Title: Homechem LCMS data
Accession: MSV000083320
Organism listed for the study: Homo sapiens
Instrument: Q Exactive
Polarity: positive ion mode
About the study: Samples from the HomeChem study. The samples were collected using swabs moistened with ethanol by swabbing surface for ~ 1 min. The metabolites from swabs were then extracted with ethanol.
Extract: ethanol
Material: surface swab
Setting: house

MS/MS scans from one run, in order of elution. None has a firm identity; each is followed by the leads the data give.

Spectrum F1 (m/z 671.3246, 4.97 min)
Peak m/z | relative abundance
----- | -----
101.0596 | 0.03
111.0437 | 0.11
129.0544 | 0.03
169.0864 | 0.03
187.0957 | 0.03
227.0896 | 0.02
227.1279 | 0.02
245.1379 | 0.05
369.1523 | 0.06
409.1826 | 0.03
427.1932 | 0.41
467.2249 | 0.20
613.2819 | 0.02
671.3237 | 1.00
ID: Likely formula C31H52O14 ([M+Na]+, ion C31H52NaO14+). This ion alone may not settle the call.
Assigned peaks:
671.3237 C31H52NaO14+ precursor
613.2819 C28H46NaO13+ (C3H6O lost)
467.2249 C22H36NaO9+
427.1932 C19H32NaO9+
409.1826 C19H30NaO8+
369.1523 C16H26NaO8+
245.1379 C12H21O5+
227.1279 C12H19O4+
227.0896 C9H16NaO5+
187.0957 C9H15O4+
169.0864 C9H13O3+
129.0544 C6H9O3+
111.0437 C6H7O2+
101.0596 C5H9O2+

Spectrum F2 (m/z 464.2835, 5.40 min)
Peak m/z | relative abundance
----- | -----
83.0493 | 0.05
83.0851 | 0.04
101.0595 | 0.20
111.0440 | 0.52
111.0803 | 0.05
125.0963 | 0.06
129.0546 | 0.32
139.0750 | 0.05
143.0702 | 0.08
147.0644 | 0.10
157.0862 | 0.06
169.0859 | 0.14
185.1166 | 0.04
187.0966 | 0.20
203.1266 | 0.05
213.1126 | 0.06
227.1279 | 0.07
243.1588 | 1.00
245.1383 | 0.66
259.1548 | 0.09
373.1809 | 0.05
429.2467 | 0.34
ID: Best ion formula, uncertain: C22H42NO9+. This scan alone may not settle the call.
Assigned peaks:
429.2467 C22H37O8+ (H2O + NH3 lost)
245.1383 C12H21O5+
243.1588 C13H23O4+
227.1279 C12H19O4+
213.1126 C11H17O4+
203.1266 C10H19O4+
187.0966 C9H15O4+
185.1166 C10H17O3+
169.0859 C9H13O3+
157.0862 C8H13O3+
147.0644 C6H11O4+
143.0702 C7H11O3+
139.0750 C8H11O2+
129.0546 C6H9O3+
111.0803 C7H11O+
111.0440 C6H7O2+
101.0595 C5H9O2+
83.0851 C6H11+
83.0493 C5H7O+

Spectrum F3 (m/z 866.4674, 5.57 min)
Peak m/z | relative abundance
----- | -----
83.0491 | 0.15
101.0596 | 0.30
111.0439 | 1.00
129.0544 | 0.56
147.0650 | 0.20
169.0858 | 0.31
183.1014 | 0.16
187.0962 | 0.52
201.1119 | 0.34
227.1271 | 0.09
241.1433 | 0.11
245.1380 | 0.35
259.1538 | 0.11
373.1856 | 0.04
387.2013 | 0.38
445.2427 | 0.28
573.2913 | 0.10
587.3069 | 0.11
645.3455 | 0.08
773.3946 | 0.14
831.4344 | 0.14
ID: Small ions: 169.0858 C9H13O3+, 147.0650 C6H11O4+, 129.0544 C6H9O3+, 111.0439 C6H7O2+, 101.0596 C5H9O2+, 83.0491 C5H7O+.
